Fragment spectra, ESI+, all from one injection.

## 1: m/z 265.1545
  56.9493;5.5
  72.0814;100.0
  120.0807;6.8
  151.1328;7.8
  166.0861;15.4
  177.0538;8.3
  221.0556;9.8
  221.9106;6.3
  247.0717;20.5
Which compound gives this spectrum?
[M+H]+ of C14H20N2O3; a weak lead is Valylphenylalanine, CC(C)C(N)C(=O)NC(Cc1ccccc1)C(=O)O or something close to it. Class: Carboxylic acids and derivatives. (p = 0.51). Retention 1.9 min.
Peak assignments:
  m/z 166.0861 C9H12NO2+ (loss of C5H9NO)
  m/z 120.0807 C8H10N+ (loss of C6H11NO3)
  m/z 72.0814 C4H10N+ (loss of C10H11NO3)
Ranked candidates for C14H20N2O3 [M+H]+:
  Valylphenylalanine, CC(C)C(N)C(=O)NC(Cc1ccccc1)C(=O)O 51%
  not listed 49%

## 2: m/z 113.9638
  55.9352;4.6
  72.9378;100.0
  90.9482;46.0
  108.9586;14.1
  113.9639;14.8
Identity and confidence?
Probably not a sample metabolite as such: iron adduct ion, FeC2H4NO+. (p = 0.97). Retention 1.9 min.

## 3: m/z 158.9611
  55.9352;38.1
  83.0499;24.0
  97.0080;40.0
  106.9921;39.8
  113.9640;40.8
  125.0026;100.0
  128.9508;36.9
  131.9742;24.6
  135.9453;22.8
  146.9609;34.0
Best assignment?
Reads as inorganic or metal-containing ion. (p = 0.80). Retention 1.9 min.

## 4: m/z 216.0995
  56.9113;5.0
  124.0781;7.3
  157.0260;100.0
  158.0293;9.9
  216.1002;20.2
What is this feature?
Likely formula C11H15NO2 ([M+Na]+, ion C11H15NNaO2+). (p = 0.83). Retention 1.9 min.
Peak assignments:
  m/z 216.1002 C11H15NNaO2+ precursor
  m/z 157.0260 C8H6NaO2+ (loss of C3H9N)

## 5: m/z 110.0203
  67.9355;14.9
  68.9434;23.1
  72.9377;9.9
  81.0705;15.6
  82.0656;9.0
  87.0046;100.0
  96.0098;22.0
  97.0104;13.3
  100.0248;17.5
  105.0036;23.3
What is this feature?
Probably not a sample metabolite as such: magnesium adduct ion, MgC2H4N3O+. This scan alone may not settle the call. (p = 0.90). Retention 1.9 min.

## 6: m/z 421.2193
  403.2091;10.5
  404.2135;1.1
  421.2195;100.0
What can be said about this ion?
Likely formula C21H34O7 ([M+Na]+, ion C21H34NaO7+). (p = 0.98). Retention 2.0 min.
Peak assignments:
  m/z 421.2195 C21H34NaO7+ precursor
  m/z 403.2091 C21H32NaO6+ (loss of H2O)

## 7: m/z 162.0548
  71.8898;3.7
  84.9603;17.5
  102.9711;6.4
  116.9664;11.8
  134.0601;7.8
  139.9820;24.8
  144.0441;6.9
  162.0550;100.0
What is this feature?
Ion formula probably C9H8NO2+. May be an in-source fragment. Retention 2.0 min.

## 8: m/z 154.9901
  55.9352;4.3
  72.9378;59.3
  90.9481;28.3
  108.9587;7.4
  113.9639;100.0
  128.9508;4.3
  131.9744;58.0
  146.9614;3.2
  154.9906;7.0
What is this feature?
Reads as inorganic or metal-containing ion. (p = 0.80). Retention 2.0 min.

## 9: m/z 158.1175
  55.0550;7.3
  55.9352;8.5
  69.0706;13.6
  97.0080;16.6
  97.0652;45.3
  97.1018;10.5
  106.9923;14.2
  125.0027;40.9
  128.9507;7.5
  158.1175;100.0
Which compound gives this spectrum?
The ion is C8H16NO2+. This scan alone may not settle the call. Retention 2.0 min.

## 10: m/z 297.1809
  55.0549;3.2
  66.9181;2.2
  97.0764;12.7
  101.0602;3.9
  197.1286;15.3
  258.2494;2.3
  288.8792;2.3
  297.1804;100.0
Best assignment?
Ion formula probably C15H25N2O4+. (p = 0.81). Retention 2.0 min.
Peak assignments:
  m/z 297.1804 C15H25N2O4+ precursor
  m/z 197.1286 C10H17N2O2+ (loss of C5H8O2)
  m/z 101.0602 C5H9O2+ (loss of C10H16N2O2)
  m/z 97.0764 C5H9N2+
  m/z 55.0549 C4H7+

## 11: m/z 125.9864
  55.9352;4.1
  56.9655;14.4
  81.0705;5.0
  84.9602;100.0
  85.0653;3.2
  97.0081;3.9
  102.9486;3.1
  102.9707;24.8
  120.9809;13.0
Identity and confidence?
Probably not a sample metabolite as such: calcium adduct ion, CaC3H4NO2+. (p = 0.65). Retention 2.1 min.

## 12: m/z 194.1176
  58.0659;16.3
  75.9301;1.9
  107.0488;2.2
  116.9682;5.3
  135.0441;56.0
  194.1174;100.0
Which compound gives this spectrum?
Tentatively (4-carboxyphenyl)methyl-trimethylazanium, C[N+](C)(C)Cc1ccc(C(=O)O)cc1 (C11H16NO2, [M]+). (p = 0.58). Retention 2.1 min.
Peak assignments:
  m/z 194.1174 C11H16NO2+ precursor
  m/z 135.0441 C8H7O2+ (loss of C3H9N)
  m/z 58.0659 C3H8N+ (loss of C8H8O2)
Ranked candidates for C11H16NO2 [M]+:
  (4-carboxyphenyl)methyl-trimethylazanium, C[N+](C)(C)Cc1ccc(C(=O)O)cc1 58%
  (3-carboxyphenyl)methyl-trimethylazanium, C[N+](C)(C)Cc1cccc(C(=O)O)c1 6%
  not listed 36%

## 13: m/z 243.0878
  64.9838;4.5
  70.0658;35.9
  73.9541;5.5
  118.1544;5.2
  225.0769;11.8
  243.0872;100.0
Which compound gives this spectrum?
Ion formula probably C12H11N4O2+. Retention 2.2 min.

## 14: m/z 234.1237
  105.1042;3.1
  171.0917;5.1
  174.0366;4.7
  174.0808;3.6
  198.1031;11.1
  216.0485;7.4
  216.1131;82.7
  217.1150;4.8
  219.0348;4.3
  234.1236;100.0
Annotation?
Likely formula C12H15N3O2 ([M+H]+, ion C12H16N3O2+). This scan alone may not settle the call. (p = 0.82). Retention 2.2 min.
Peak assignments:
  m/z 234.1236 C12H16N3O2+ precursor
  m/z 216.1131 C12H14N3O+ (loss of H2O)
  m/z 198.1031 C12H12N3+ (loss of 2 H2O)
  m/z 171.0917 C11H11N2+ (loss of CH5NO2)

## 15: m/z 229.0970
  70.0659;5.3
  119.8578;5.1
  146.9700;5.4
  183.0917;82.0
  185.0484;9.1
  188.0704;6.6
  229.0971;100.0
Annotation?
Ion formula probably C13H13N2O2+. (p = 0.76). Retention 2.2 min.
Peak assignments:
  m/z 229.0971 C13H13N2O2+ precursor
  m/z 188.0704 C11H10NO2+ (loss of C2H3N)
  m/z 183.0917 C12H11N2+ (loss of CH2O2)
  m/z 70.0659 C4H8N+ (loss of C9H5NO2)
Ranked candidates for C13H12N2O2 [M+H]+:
  CC1=NC(C(=O)O)Cc2c1[nH]c1ccccc21 32%
  not listed 68%

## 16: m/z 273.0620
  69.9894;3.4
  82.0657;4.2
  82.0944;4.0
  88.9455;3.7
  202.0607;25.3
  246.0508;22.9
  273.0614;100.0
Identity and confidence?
Ion formula probably C12H9N4O4+. This scan alone may not settle the call. (p = 0.76). Retention 2.2 min.
Peak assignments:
  m/z 273.0614 C12H9N4O4+ precursor
  m/z 246.0508 C11H8N3O4+ (loss of HCN)
  m/z 202.0607 C10H8N3O2+ (loss of C2HNO2)
Ranked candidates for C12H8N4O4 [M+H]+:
  10-methyl-2,4-dioxobenzo[g]pteridine-7-carboxylic acid, Cn1c2nc(=O)[nH]c(=O)c-2nc2cc(C(=O)O)ccc21 7%
  8-methyl-2,4-dioxo-1H-benzo[g]pteridine-7-carboxylic acid, Cc1cc2nc3[nH]c(=O)[nH]c(=O)c3nc2cc1C(=O)O 4%
  7-methyl-2,4-dioxo-1H-benzo[g]pteridine-8-carboxylic acid, Cc1cc2nc3c(=O)[nH]c(=O)[nH]c3nc2cc1C(=O)O 3%
  not listed 86%

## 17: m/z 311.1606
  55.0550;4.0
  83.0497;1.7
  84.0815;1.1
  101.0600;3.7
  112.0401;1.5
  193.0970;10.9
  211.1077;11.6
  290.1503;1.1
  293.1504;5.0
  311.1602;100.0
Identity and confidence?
Ion formula probably C15H23N2O5+. (p = 0.68). Retention 2.3 min.
Peak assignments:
  m/z 311.1602 C15H23N2O5+ precursor
  m/z 293.1504 C15H21N2O4+ (loss of H2O)
  m/z 211.1077 C10H15N2O3+ (loss of C5H8O2)
  m/z 193.0970 C10H13N2O2+ (loss of C5H10O3)
  m/z 112.0401 C5H6NO2+ (loss of C10H17NO3)
  m/z 101.0600 C5H9O2+
  m/z 84.0815 C5H10N+
  m/z 83.0497 C5H7O+
  m/z 55.0550 C4H7+
Ranked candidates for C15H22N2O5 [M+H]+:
  5-[[3-(4-carboxybutoxy)-2-pyridinyl]amino]pentanoic acid, O=C(O)CCCCNc1ncccc1OCCCCC(=O)O 31%
  O=C(O)CCCCN(CCCCC(=O)O)c1ncccc1O (in silico) 3%
  not listed 66%

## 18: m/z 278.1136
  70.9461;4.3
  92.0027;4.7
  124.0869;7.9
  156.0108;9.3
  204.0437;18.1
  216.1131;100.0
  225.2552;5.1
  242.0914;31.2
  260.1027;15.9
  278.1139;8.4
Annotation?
The ion is C13H16N3O4+. This scan alone may not settle the call. (p = 0.97). Retention 2.3 min.
Peak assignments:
  m/z 278.1139 C13H16N3O4+ precursor
  m/z 260.1027 C13H14N3O3+ (loss of H2O)
  m/z 216.1131 C12H14N3O+ (loss of CH2O3)
  m/z 124.0869 C6H10N3+ (loss of C7H6O4)

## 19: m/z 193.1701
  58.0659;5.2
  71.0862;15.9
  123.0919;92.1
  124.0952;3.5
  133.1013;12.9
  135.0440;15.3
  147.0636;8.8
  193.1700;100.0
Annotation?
Ion formula probably C12H21N2+. (p = 0.88). Retention 2.3 min.
Peak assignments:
  m/z 193.1700 C12H21N2+ precursor
  m/z 133.1013 C10H13+ (loss of C2H8N2)
  m/z 123.0919 C7H11N2+ (loss of C5H10)
  m/z 71.0862 C5H11+ (loss of C7H10N2)
  m/z 58.0659 C3H8N+ (loss of C9H13N)

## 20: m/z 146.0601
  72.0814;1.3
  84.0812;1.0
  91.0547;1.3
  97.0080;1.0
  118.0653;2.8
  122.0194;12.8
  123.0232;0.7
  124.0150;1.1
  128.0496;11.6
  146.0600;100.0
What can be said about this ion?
The ion is C9H8NO+. Class: Quinolines and derivatives. (p = 0.98). Retention 2.3 min.
Peak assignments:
  m/z 146.0600 C9H8NO+ precursor
  m/z 128.0496 C9H6N+ (loss of H2O)
  m/z 118.0653 C8H8N+ (loss of CO)
  m/z 91.0547 C7H7+ (loss of C2HNO)

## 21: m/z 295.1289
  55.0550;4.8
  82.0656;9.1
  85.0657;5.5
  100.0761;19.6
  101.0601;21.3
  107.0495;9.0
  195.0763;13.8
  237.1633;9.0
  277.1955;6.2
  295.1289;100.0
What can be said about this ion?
Ion formula probably C14H19N2O5+. (p = 0.69). Retention 2.3 min.
Peak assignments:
  m/z 295.1289 C14H19N2O5+ precursor
  m/z 195.0763 C9H11N2O3+ (loss of C5H8O2)
  m/z 107.0495 C7H7O+ (loss of C7H12N2O4)
  m/z 101.0601 C5H9O2+ (loss of C9H10N2O3)
  m/z 100.0761 C5H10NO+ (loss of C9H9NO4)
  m/z 85.0657 C5H9O+
  m/z 82.0656 C5H8N+
  m/z 55.0550 C4H7+

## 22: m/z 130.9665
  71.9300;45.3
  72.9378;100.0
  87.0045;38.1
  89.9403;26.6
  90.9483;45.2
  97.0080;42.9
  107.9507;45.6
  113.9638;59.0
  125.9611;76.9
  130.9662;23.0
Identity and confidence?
Probably not a sample metabolite as such: iron adduct ion, FeC2H5NO2+. (p = 0.97). Retention 2.4 min.

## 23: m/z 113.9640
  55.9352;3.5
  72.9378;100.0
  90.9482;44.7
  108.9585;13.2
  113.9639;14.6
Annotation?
Probably not a sample metabolite as such: iron adduct ion, FeC2H4NO+. (p = 0.97). Retention 2.4 min.

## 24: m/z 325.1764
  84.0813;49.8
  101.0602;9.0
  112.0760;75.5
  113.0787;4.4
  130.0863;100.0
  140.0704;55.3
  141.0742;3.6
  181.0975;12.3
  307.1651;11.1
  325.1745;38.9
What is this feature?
Ion formula probably C16H25N2O5+. (p = 0.63). Retention 2.4 min.
Peak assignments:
  m/z 325.1745 C16H25N2O5+ precursor
  m/z 307.1651 C16H23N2O4+ (loss of H2O)
  m/z 181.0975 C9H13N2O2+ (loss of C7H12O3)
  m/z 140.0704 C7H10NO2+ (loss of C9H15NO3)
  m/z 130.0863 C6H12NO2+ (loss of C10H13NO3)
  m/z 112.0760 C6H10NO+
  m/z 101.0602 C5H9O2+
  m/z 84.0813 C5H10N+

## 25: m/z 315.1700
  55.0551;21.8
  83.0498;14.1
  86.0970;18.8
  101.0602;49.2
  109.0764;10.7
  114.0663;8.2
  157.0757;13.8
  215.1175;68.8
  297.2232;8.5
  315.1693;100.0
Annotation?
Ion formula probably C18H23N2O3+. (p = 0.70). Retention 2.4 min.
Peak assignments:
  m/z 315.1693 C18H23N2O3+ precursor
  m/z 215.1175 C13H15N2O+ (loss of C5H8O2)
  m/z 157.0757 C10H9N2+ (loss of C8H14O3)
  m/z 109.0764 C6H9N2+
  m/z 101.0602 C5H9O2+
  m/z 86.0970 C5H12N+
  m/z 83.0498 C5H7O+
  m/z 55.0551 C4H7+

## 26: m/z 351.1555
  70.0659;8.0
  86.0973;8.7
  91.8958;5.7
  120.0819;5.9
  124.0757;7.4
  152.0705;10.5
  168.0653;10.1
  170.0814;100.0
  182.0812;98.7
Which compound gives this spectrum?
Fragments with one fitting formula: 170.0814 C8H12NO3+, 168.0653 C8H10NO3+, 152.0705 C8H10NO2+, 124.0757 C7H10NO+. Formula candidates: C17H23N2O6+, score 0.22. Retention 2.4 min.

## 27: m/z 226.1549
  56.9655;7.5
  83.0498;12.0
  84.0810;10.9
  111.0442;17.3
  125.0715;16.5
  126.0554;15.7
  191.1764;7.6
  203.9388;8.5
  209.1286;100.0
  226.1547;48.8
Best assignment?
Ion formula probably C11H20N3O2+. (p = 0.85). Retention 2.4 min.
Peak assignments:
  m/z 226.1547 C11H20N3O2+ precursor
  m/z 209.1286 C11H17N2O2+ (loss of NH3)
  m/z 126.0554 C6H8NO2+ (loss of C5H12N2)
  m/z 125.0715 C6H9N2O+ (loss of C5H11NO)
  m/z 111.0442 C6H7O2+ (loss of C5H13N3)
  m/z 84.0810 C5H10N+ (loss of C6H10N2O2)
  m/z 83.0498 C5H7O+ (loss of C6H13N3O)

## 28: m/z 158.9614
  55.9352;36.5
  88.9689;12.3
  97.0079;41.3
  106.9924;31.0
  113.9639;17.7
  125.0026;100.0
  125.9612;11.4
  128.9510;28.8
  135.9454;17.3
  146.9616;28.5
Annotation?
Reads as inorganic or metal-containing ion. (p = 0.80). Retention 2.4 min.

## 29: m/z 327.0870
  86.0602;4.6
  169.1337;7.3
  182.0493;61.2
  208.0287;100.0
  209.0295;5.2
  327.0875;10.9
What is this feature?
Tentatively CSc1nc(NC(=O)NC(C(=O)O)C(C)O)c2[nH]cnc2n1 (C11H14N6O4S, [M+H]+). (p = 0.55). Retention 2.4 min.
Peak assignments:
  m/z 327.0875 C11H15N6O4S+ precursor
  m/z 208.0287 C7H6N5OS+ (loss of C4H9NO3)
  m/z 86.0602 C4H8NO+
Ranked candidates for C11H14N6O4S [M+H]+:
  CSc1nc(NC(=O)NC(C(=O)O)C(C)O)c2[nH]cnc2n1 55%
  not listed 45%

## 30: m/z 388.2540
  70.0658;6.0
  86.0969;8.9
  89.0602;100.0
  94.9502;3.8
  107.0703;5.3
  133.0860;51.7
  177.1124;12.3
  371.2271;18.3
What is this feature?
[M+NH4]+ of C16H34O9, probably Octaethylene glycol, OCCOCCOCCOCCOCCOCCOCCOCCO. Class: Organooxygen compounds. (p = 0.90). Retention 2.5 min.
Peak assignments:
  m/z 371.2271 C16H35O9+ (loss of NH3)
  m/z 177.1124 C8H17O4+ (piece *CCOCCOCCOCCO)
  m/z 133.0860 C6H13O3+ (piece *CCOCCOCCO)
  m/z 107.0703 C4H11O3+ (piece *OCCOCCO)
  m/z 89.0602 C4H9O2+ (piece *CCOCCO)
Ranked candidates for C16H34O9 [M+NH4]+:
  Octaethylene glycol, OCCOCCOCCOCCOCCOCCOCCOCCO 90%
  not listed 10%

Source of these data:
Source: Rattus norvegicus
Acquired on: Q Exactive
Strain: Sprague Dawley
Time: time point 3
Material: feces
Sleep: ad libitum
Extract: methanol-water methanol-water (1:1)
Treatment: control diet
Method: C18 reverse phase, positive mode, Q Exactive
Latitude and longitude as deposited: 42.06 N, 87.67 W
Title: ONR Primary - Stool and Plasma
Keywords: ONR, GNPS, Metabolomics, Rat, Feces, Blood
Repository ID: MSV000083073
